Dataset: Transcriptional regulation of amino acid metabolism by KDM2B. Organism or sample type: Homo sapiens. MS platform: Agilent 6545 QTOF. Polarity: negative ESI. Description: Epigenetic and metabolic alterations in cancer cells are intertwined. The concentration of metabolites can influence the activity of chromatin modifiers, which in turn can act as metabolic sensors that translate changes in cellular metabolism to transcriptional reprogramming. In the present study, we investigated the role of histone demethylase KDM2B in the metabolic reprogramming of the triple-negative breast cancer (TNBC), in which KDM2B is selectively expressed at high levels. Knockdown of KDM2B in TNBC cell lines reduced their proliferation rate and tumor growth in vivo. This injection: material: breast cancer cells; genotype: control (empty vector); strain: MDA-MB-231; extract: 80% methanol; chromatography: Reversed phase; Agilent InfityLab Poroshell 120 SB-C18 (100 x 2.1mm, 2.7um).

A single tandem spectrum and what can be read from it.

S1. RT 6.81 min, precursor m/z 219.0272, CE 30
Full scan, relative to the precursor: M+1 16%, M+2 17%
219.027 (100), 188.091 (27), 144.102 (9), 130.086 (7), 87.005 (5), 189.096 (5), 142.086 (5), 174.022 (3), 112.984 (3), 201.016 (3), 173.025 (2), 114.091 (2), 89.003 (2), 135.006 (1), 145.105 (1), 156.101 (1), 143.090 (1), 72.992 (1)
Mass differences fit H2O to 201.016.
